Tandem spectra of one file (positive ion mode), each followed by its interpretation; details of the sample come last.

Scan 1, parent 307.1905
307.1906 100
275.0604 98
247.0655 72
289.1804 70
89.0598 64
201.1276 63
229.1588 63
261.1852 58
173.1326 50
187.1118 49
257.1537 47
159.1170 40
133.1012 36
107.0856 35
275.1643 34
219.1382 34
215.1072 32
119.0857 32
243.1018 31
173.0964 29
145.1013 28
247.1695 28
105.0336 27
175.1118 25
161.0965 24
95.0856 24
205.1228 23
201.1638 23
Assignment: The ion is C18H27O4+. It comes off at 9.5 min.
Assigned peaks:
  m/z 95.0856 C7H11+
  m/z 105.0336 C7H5O+
  m/z 107.0856 C8H11+
  m/z 119.0857 C9H11+ loss of C9H16O4
  m/z 133.1012 C10H13+ loss of C8H14O4
  m/z 145.1013 C11H13+ loss of C7H14O4
  m/z 159.1170 C12H15+ loss of C6H12O4
  m/z 161.0965 C11H13O+ loss of C7H14O3
  m/z 173.0964 C12H13O+ loss of C6H14O3
  m/z 173.1326 C13H17+ loss of C5H10O4
  m/z 175.1118 C12H15O+ loss of C6H12O3
  m/z 187.1118 C13H15O+ loss of C5H12O3
  m/z 201.1276 C14H17O+ loss of C4H10O3
  m/z 201.1638 C15H21+ loss of C3H6O4
  m/z 205.1228 C13H17O2+ loss of C5H10O2
  m/z 219.1382 C14H19O2+ loss of C4H8O2
  m/z 229.1588 C16H21O+ loss of C2H6O3
  m/z 247.1695 C16H23O2+ loss of C2H4O2
  m/z 257.1537 C17H21O2+ loss of CH6O2
  m/z 261.1852 C17H25O2+ loss of CH2O2
  m/z 275.1643 C17H23O3+ loss of CH4O
  m/z 289.1804 C18H25O3+ loss of H2O
  m/z 307.1906 C18H27O4+ (precursor)

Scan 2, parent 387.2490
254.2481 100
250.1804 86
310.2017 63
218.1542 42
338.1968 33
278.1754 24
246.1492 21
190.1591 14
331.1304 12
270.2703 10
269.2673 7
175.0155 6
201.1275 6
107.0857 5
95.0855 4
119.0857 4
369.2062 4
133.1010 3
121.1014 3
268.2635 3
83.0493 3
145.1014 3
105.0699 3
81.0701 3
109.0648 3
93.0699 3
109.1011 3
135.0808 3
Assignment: Candidate ion formulas, none certain: C19H35N2O6+ (69% of fragment height). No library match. It comes off at 9.5 min.

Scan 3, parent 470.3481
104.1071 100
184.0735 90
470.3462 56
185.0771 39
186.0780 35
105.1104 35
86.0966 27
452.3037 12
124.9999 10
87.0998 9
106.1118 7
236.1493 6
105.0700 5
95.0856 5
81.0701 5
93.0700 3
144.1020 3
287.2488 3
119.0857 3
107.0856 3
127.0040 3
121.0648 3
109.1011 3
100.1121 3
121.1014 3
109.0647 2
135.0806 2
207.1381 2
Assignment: Low-mass fragments fit 105.0700 C8H9+, 104.1071 C5H14NO+, 95.0856 C7H11+, 86.0966 C5H12N+. Possible markers: 104.1071 (choline). Formula: undetermined. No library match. It comes off at 9.5 min.

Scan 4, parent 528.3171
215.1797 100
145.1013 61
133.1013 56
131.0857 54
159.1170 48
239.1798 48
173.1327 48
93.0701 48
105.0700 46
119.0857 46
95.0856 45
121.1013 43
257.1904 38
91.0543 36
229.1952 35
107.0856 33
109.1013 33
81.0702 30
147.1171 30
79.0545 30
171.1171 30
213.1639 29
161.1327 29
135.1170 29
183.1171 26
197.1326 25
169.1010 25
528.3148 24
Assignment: Best ion formula, uncertain: C27H46NO9+. It comes off at 9.5 min.
Assigned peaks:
  m/z 79.0545 C6H7+
  m/z 81.0702 C6H9+
  m/z 91.0543 C7H7+
  m/z 93.0701 C7H9+
  m/z 95.0856 C7H11+
  m/z 105.0700 C8H9+
  m/z 107.0856 C8H11+
  m/z 109.1013 C8H13+
  m/z 119.0857 C9H11+
  m/z 121.1013 C9H13+
  m/z 131.0857 C10H11+
  m/z 133.1013 C10H13+
  m/z 135.1170 C10H15+
  m/z 145.1013 C11H13+
  m/z 147.1171 C11H15+
  m/z 159.1170 C12H15+
  m/z 161.1327 C12H17+
  m/z 169.1010 C13H13+
  m/z 171.1171 C13H15+
  m/z 173.1327 C13H17+
  m/z 183.1171 C14H15+
  m/z 197.1326 C15H17+
  m/z 213.1639 C16H21+
  m/z 215.1797 C16H23+
  m/z 229.1952 C17H25+
  m/z 239.1798 C18H23+
  m/z 257.1904 C18H25O+
  m/z 528.3148 C27H46NO9+ (precursor)

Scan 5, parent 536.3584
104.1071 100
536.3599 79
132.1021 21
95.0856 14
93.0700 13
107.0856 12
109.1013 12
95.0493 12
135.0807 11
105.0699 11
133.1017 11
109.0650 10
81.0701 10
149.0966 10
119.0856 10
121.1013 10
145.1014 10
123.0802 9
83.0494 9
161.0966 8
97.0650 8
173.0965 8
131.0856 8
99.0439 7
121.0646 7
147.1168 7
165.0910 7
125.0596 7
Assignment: [M+H]+ of C30H49NO7; probably LDGCC 20:5, CCC=CCC=CCC=CCC=CCC=CCCCC(=O)OCC(O)COC(OCC[N+](C)(C)C)C(=O)[O-] or a near isomer. It comes off at 9.5 min.
Assigned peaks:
  m/z 81.0701 C6H9+
  m/z 83.0494 C5H7O+
  m/z 93.0700 C7H9+
  m/z 95.0493 C6H7O+
  m/z 95.0856 C7H11+
  m/z 97.0650 C6H9O+
  m/z 99.0439 C5H7O2+
  m/z 104.1071 C5H14NO+
  m/z 105.0699 C8H9+
  m/z 107.0856 C8H11+
  m/z 109.0650 C7H9O+
  m/z 109.1013 C8H13+
  m/z 119.0856 C9H11+
  m/z 121.0646 C8H9O+
  m/z 121.1013 C9H13+
  m/z 123.0802 C8H11O+
  m/z 125.0596 C7H9O2+
  m/z 131.0856 C10H11+
  m/z 132.1021 C6H14NO2+
  m/z 133.1017 C10H13+
  m/z 135.0807 C9H11O+
  m/z 145.1014 C11H13+
  m/z 147.1168 C11H15+
  m/z 149.0966 C10H13O+
  m/z 161.0966 C11H13O+
  m/z 165.0910 C10H13O2+
  m/z 173.0965 C12H13O+
  m/z 536.3599 C30H50NO7+ (precursor)
Possible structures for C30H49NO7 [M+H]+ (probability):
  LDGCC 20:5, CCC=CCC=CCC=CCC=CCC=CCCCC(=O)OCC(O)COC(OCC[N+](C)(C)C)C(=O)[O-] 22%
  none of these 78%

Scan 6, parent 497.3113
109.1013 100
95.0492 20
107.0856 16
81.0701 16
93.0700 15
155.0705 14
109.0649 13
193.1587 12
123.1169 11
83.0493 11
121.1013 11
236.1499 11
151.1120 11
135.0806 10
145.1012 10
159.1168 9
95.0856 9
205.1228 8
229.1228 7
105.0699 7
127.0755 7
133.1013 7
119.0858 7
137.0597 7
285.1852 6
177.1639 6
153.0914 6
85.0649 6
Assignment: C27H45O8+; most likely C27H44O8 as [M+H]+. No structure assigned. It comes off at 9.5 min.
Assigned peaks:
  m/z 81.0701 C6H9+
  m/z 83.0493 C5H7O+
  m/z 85.0649 C5H9O+
  m/z 93.0700 C7H9+
  m/z 95.0492 C6H7O+
  m/z 95.0856 C7H11+
  m/z 105.0699 C8H9+
  m/z 107.0856 C8H11+
  m/z 109.0649 C7H9O+
  m/z 109.1013 C8H13+
  m/z 119.0858 C9H11+
  m/z 121.1013 C9H13+
  m/z 123.1169 C9H15+
  m/z 127.0755 C7H11O2+
  m/z 133.1013 C10H13+
  m/z 135.0806 C9H11O+
  m/z 137.0597 C8H9O2+
  m/z 145.1012 C11H13+
  m/z 151.1120 C10H15O+
  m/z 153.0914 C9H13O2+
  m/z 155.0705 C8H11O3+
  m/z 159.1168 C12H15+
  m/z 177.1639 C13H21+
  m/z 193.1587 C13H21O+
  m/z 205.1228 C13H17O2+
  m/z 229.1228 C15H17O2+

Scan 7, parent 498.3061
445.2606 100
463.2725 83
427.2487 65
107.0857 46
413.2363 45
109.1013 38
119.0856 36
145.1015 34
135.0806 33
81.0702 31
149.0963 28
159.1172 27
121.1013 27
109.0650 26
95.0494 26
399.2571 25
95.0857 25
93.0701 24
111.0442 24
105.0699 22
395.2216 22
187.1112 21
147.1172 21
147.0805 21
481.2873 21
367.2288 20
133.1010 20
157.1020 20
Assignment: C26H44NO8+; most likely C26H40O8 as [M+NH4]+. No structure assigned. It comes off at 9.6 min.
Assigned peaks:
  m/z 81.0702 C6H9+
  m/z 93.0701 C7H9+
  m/z 95.0494 C6H7O+
  m/z 95.0857 C7H11+
  m/z 105.0699 C8H9+
  m/z 107.0857 C8H11+
  m/z 109.0650 C7H9O+
  m/z 109.1013 C8H13+
  m/z 111.0442 C6H7O2+
  m/z 119.0856 C9H11+
  m/z 121.1013 C9H13+
  m/z 133.1010 C10H13+
  m/z 135.0806 C9H11O+
  m/z 145.1015 C11H13+
  m/z 147.0805 C10H11O+
  m/z 147.1172 C11H15+
  m/z 149.0963 C10H13O+
  m/z 157.1020 C12H13+
  m/z 159.1172 C12H15+
  m/z 187.1112 C13H15O+
  m/z 395.2216 C25H31O4+ loss of CH13NO4
  m/z 427.2487 C26H35O5+ loss of H9NO3

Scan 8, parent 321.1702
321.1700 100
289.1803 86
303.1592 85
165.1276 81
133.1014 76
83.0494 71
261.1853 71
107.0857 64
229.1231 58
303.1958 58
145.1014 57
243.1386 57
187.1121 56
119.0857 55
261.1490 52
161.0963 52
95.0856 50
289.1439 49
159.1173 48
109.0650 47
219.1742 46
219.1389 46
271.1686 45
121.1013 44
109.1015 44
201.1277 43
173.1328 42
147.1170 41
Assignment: The ion is C18H25O5+. It comes off at 9.6 min.
Assigned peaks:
  m/z 83.0494 C5H7O+
  m/z 95.0856 C7H11+
  m/z 107.0857 C8H11+
  m/z 109.0650 C7H9O+
  m/z 109.1015 C8H13+
  m/z 119.0857 C9H11+
  m/z 121.1013 C9H13+
  m/z 133.1014 C10H13+ loss of C8H12O5
  m/z 145.1014 C11H13+ loss of C7H12O5
  m/z 147.1170 C11H15+ loss of C7H10O5
  m/z 159.1173 C12H15+ loss of C6H10O5
  m/z 161.0963 C11H13O+ loss of C7H12O4
  m/z 165.1276 C11H17O+ loss of C7H8O4
  m/z 173.1328 C13H17+ loss of C5H8O5
  m/z 187.1121 C13H15O+ loss of C5H10O4
  m/z 201.1277 C14H17O+ loss of C4H8O4
  m/z 219.1389 C14H19O2+ loss of C4H6O3
  m/z 219.1742 C15H23O+ loss of C3H2O4
  m/z 229.1231 C15H17O2+ loss of C3H8O3
  m/z 243.1386 C16H19O2+ loss of C2H6O3
  m/z 261.1490 C16H21O3+ loss of C2H4O2
  m/z 289.1439 C17H21O4+ loss of CH4O
  m/z 303.1592 C18H23O4+ loss of H2O
  m/z 321.1700 C18H25O5+ (precursor)

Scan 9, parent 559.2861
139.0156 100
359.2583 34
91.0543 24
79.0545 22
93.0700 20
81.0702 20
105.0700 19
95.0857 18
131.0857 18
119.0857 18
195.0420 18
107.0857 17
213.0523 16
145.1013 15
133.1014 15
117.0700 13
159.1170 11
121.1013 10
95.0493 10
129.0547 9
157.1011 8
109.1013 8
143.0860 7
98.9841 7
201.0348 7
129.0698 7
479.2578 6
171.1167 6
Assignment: Best ion formula, uncertain: C28H48O7PS+. It comes off at 9.6 min.
Assigned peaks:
  m/z 79.0545 C6H7+
  m/z 81.0702 C6H9+
  m/z 91.0543 C7H7+
  m/z 93.0700 C7H9+
  m/z 95.0493 C6H7O+
  m/z 95.0857 C7H11+
  m/z 98.9841 H4O4P+
  m/z 105.0700 C8H9+
  m/z 107.0857 C8H11+
  m/z 109.1013 C8H13+
  m/z 117.0700 C9H9+
  m/z 119.0857 C9H11+
  m/z 121.1013 C9H13+
  m/z 129.0547 C6H9O3+
  m/z 129.0698 C10H9+
  m/z 131.0857 C10H11+
  m/z 133.1014 C10H13+
  m/z 139.0156 C3H8O4P+
  m/z 143.0860 C11H11+
  m/z 145.1013 C11H13+
  m/z 157.1011 C12H13+
  m/z 159.1170 C12H15+
  m/z 171.1167 C13H15+
  m/z 195.0420 C6H12O5P+
  m/z 201.0348 C5H14O4PS+
  m/z 213.0523 C6H14O6P+
  m/z 359.2583 C23H35O3+

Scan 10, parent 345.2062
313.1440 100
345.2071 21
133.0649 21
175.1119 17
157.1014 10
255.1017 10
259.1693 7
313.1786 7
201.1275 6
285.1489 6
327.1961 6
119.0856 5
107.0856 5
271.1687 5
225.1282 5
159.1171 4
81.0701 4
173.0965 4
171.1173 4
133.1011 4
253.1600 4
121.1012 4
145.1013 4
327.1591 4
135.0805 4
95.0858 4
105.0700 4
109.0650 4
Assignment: The ion is C21H29O4+. Much of the strong signal is not assigned to this ion. It comes off at 9.6 min.

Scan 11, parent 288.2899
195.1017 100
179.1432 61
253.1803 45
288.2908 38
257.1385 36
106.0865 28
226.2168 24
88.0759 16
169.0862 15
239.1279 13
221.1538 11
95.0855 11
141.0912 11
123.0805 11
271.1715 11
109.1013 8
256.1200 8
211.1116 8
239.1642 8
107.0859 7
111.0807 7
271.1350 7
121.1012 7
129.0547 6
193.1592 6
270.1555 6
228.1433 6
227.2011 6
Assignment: Best ion formula, uncertain: C17H38NO2+. Much of the strong signal is not assigned to this ion. It comes off at 9.7 min.

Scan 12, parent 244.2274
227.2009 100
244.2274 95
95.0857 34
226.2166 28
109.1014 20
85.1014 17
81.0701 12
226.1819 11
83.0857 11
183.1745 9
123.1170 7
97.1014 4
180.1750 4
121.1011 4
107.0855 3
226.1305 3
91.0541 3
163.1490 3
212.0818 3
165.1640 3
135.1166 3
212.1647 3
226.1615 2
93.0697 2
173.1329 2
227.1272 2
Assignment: [M+H]+ of C14H29NO2; probably N-lauroylethanolamine, CCCCCCCCCCCC(=O)NCCO or a near isomer. Likely class: Organonitrogen compounds. It comes off at 9.7 min.
Assigned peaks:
  m/z 81.0701 C6H9+ loss of C8H21NO2
  m/z 83.0857 C6H11+ loss of C8H19NO2
  m/z 85.1014 C6H13+ loss of C8H17NO2
  m/z 95.0857 C7H11+ loss of C7H19NO2
  m/z 97.1014 C7H13+ loss of C7H17NO2
  m/z 109.1014 C8H13+ loss of C6H17NO2
  m/z 123.1170 C9H15+ loss of C5H15NO2
  m/z 183.1745 C12H23O+ loss of C2H7NO
  m/z 226.2166 C14H28NO+ loss of H2O
  m/z 227.2009 C14H27O2+ loss of NH3
  m/z 244.2274 C14H30NO2+ (precursor)

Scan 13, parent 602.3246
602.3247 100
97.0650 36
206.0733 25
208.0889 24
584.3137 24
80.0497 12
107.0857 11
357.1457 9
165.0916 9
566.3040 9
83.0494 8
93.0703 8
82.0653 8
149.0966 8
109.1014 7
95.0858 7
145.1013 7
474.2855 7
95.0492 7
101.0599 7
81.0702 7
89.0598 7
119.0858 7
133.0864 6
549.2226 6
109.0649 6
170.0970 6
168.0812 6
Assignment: Mass differences fit H2O to 584.3137, 2 H2O to 566.3040. Candidate ion formulas, none certain: C33H49NO7P+ (100% of fragment height). The first would be C33H48NO7P as [M+H]+. Assuming C33H49NO7P+: peaks explained: 584.3137 C33H47NO6P+, 566.3040 C33H45NO5P+, 357.1457 C17H26O6P+, 170.0970 C12H12N+, 168.0812 C12H10N+, 165.0916 C10H13O2+, 149.0966 C10H13O+, 145.1013 C11H13+, 119.0858 C9H11+, 109.1014 C8H13+, 109.0649 C7H9O+, 107.0857 C8H11+, 101.0599 C5H9O2+, 97.0650 C6H9O+, 95.0858 C7H11+, 95.0492 C6H7O+, 93.0703 C7H9+, 83.0494 C5H7O+, 82.0653 C5H8N+, 81.0702 C6H9+, 80.0497 C5H6N+. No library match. It comes off at 9.7 min.

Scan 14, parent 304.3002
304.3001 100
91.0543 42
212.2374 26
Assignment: [M]+ of C21H38N: Benzododecinium, CCCCCCCCCCCC[N+](C)(C)Cc1ccccc1, or an isomer much like it. Likely class: Benzene and substituted derivatives. It comes off at 9.7 min.
Assigned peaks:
  m/z 91.0543 C7H7+
  m/z 212.2374 C14H30N+ loss of C7H8
  m/z 304.3001 C21H38N+ (precursor)
Possible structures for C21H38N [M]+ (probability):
  Benzododecinium, CCCCCCCCCCCC[N+](C)(C)Cc1ccccc1 97%
  none of these 3%

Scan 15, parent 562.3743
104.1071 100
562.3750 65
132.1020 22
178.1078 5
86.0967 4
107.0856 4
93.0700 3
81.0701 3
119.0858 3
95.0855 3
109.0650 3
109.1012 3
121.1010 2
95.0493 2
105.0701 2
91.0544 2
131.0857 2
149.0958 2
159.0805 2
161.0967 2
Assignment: Tentatively LDGCC 22:6, CCC=CCC=CCC=CCC=CCC=CCC=CCCC(=O)OCC(O)COC(OCC[N+](C)(C)C)C(=O)[O-] or a related isomer (C32H51NO7, [M+H]+). It comes off at 9.7 min.
Assigned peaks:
  m/z 86.0967 C5H12N+
  m/z 104.1071 C5H14NO+
  m/z 132.1020 C6H14NO2+
  m/z 178.1078 C7H16NO4+
  m/z 562.3750 C32H52NO7+ (precursor)
Possible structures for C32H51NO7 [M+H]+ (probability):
  LDGCC 22:6, CCC=CCC=CCC=CCC=CCC=CCC=CCCC(=O)OCC(O)COC(OCC[N+](C)(C)C)C(=O)[O-] 64%
  CCC=CCC=CCC=CCC=CCC=CCC=CCCC(=O)OC(CO)COC(OCC[N+](C)(C)C)C(=O)[O-] (in silico) 3%
  none of these 33%

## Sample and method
Source given for the study: Ocean Environmental Samples
Acquired on: Q Exactive
Study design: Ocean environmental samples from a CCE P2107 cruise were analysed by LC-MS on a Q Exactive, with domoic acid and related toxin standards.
Method: Q Exactive
Setting: ocean, CCE P2107 cruise
Study: 220420 CCEP2107JA EnvMetabOrbi
MassIVE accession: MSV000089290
